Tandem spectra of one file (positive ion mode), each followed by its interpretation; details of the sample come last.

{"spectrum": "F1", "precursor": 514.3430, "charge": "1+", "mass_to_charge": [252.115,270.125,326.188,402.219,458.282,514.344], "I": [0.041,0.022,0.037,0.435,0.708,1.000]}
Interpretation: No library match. Formula candidates: C33H44N3O2+ (100% of fragment height). Mass differences fit C4H8 to 458.282. Retention time: 2231 s.

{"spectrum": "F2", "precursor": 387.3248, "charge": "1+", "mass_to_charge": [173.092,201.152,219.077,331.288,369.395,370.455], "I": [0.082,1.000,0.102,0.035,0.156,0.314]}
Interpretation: Best ion formula, uncertain: C24H44NaO2+. Another ion of the same compound would help confirm this. Retention time: 2233 s.

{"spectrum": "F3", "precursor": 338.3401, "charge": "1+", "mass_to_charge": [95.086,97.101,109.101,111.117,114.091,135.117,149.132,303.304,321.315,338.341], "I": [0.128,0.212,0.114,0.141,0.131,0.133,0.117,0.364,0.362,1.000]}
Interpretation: Tentatively the lipid FA 22:1 amide (C22H43NO, [M+H]+). (p = 0.60). Retention time: 2238 s.
Fragment ions: 95.086 = C7H11+; 97.101 = C7H13+; 109.101 = C8H13+; 111.117 = C8H15+; 114.091 = C6H12NO+; 135.117 = C10H15+; 149.132 = C11H17+ loss of C11H27NO; 303.304 = C22H39+ loss of H2O + NH3; 321.315 = C22H41O+ loss of NH3; 338.341 = C22H44NO+ precursor

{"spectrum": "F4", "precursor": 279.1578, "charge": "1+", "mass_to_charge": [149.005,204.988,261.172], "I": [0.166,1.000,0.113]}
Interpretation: The ion is C16H23O4+. A better scan would help confirm this. Much of the strong signal is not assigned to this ion. Retention time: 2240 s.

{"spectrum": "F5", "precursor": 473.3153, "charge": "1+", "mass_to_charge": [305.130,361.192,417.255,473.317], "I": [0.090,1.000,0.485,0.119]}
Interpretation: Ion C29H46O3P+, likely [M+H]+ of C29H45O3P; structure open. Likely class: Benzene and substituted derivatives. (p = 0.70). Retention time: 2244 s.
Structure candidates for C29H45O3P [M+H]+, most likely first: CC(C)(C)c1ccc(OP(C)(=O)Oc2ccc(C(C)(C)C)cc2C(C)(C)C)c(C(C)(C)C)c1, p=0.30; bis(2,4-ditert-butylphenyl) methyl phosphite, COP(Oc1ccc(C(C)(C)C)cc1C(C)(C)C)Oc1ccc(C(C)(C)C)cc1C(C)(C)C, p=0.11; Cc1cc(C(C)(C)C)c(OP(O)Oc2ccc(C(C)(C)C)cc2C(C)(C)C)c(C(C)(C)C)c1, p=0.04; Cc1cc(C(C)(C)C)cc(C(C)(C)C)c1OP(O)Oc1ccc(C(C)(C)C)cc1C(C)(C)C, p=0.03; something else, p=0.52
Fragment ions: 305.130 = C17H22O3P+ loss of C12H24; 361.192 = C21H30O3P+ loss of C8H16; 417.255 = C25H38O3P+ loss of C4H8; 473.317 = C29H46O3P+ precursor

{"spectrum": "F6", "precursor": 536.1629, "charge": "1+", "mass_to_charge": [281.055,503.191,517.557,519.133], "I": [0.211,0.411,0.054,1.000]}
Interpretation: Reads as siloxane background ion. A better scan would help confirm this. (p = 0.93). Retention time: 2248 s.

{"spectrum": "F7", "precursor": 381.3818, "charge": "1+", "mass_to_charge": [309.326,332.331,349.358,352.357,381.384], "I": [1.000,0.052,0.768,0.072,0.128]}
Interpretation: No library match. Formula candidates: C24H49N2O+ (100% of fragment height). The first would be C24H48N2O as [M+H]+. Under C24H49N2O+: main product ions: 352.357 C23H46NO+, 349.358 C23H45N2+, 332.331 C23H42N+, 309.326 C20H41N2+. Mass differences fit CH4O to 349.358. Retention time: 2252 s.

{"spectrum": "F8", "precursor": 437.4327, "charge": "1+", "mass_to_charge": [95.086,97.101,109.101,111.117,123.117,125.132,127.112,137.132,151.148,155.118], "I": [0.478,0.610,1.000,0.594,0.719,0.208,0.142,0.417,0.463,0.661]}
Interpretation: Ion C29H57O2+, likely [M+H]+ of C29H56O2; structure open. (p = 0.84). Retention time: 2253 s.
Fragment ions: 95.086 = C7H11+; 97.101 = C7H13+; 109.101 = C8H13+; 111.117 = C8H15+; 123.117 = C9H15+; 125.132 = C9H17+; 127.112 = C8H15O+; 137.132 = C10H17+; 151.148 = C11H19+

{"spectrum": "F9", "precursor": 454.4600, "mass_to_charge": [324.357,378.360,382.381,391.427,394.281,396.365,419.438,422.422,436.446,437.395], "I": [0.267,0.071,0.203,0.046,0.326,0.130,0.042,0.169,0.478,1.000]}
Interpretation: Best ion formula, uncertain: C29H60NO2+. Much of the strong signal is not assigned to this ion. Retention time: 2266 s.

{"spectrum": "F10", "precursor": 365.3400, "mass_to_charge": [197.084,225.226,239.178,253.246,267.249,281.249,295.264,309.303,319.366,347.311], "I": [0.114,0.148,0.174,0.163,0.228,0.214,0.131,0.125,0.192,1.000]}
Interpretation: The ion is C24H45O2+. A better scan would help confirm this. Much of the strong signal is not assigned to this ion. Retention time: 2267 s.

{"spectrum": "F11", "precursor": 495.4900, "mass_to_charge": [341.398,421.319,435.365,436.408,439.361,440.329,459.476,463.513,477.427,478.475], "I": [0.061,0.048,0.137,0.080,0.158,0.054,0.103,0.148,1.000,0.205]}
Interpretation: Best ion formula, uncertain: C31H63N2O2+. A better scan would help confirm this. Much of the strong signal is not assigned to this ion. Retention time: 2270 s.

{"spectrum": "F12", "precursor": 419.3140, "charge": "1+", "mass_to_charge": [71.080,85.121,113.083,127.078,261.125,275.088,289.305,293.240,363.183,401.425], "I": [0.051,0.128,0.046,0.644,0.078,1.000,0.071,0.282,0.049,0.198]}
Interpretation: Best ion formula, uncertain: C26H43O4+. A better scan would help confirm this. Much of the strong signal is not assigned to this ion. Retention time: 2286 s.

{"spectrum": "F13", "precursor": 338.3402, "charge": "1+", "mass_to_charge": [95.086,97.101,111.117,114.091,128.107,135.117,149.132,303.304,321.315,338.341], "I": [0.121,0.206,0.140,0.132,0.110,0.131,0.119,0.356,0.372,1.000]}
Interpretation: Tentatively the lipid FA 22:1 amide (C22H43NO, [M+H]+). (p = 0.60). Retention time: 2299 s.
Fragment ions: 95.086 = C7H11+; 97.101 = C7H13+; 111.117 = C8H15+; 114.091 = C6H12NO+; 128.107 = C7H14NO+; 135.117 = C10H15+; 149.132 = C11H17+ loss of C11H27NO; 303.304 = C22H39+ loss of H2O + NH3; 321.315 = C22H41O+ loss of NH3; 338.341 = C22H44NO+ precursor

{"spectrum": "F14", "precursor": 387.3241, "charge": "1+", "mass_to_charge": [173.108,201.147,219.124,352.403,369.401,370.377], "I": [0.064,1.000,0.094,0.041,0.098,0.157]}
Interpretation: The ion is C24H44NaO2+. Another ion of the same compound would help confirm this. Retention time: 2300 s.

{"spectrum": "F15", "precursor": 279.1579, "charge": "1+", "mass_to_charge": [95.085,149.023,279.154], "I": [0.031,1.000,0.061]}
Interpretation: Tentatively Dibutyl phthalate, CCCCOC(=O)c1ccccc1C(=O)OCCCC or a related isomer (C16H22O4, [M+H]+). Likely class: Benzene and substituted derivatives. (p = 0.51). Retention time: 2300 s.
Structure candidates for C16H22O4 [M+H]+, most likely first: Dibutyl phthalate, CCCCOC(=O)c1ccccc1C(=O)OCCCC, p=0.51; Diisobutyl phthalate, CC(C)COC(=O)c1ccccc1C(=O)OCC(C)C, p=0.07; MEHP, CCCCC(CC)COC(=O)c1ccccc1C(=O)O, p=0.05; something else, p=0.37
Fragment ions: 149.023 = C8H5O3+ loss of C8H18O

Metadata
Sample origin: Homo sapiens
Instrument: LTQ Orbitrap Velos
Material: primary lung fibroblasts
Method: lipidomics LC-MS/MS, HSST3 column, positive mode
Time: 24 h
Treatment: mock infection (control)
Data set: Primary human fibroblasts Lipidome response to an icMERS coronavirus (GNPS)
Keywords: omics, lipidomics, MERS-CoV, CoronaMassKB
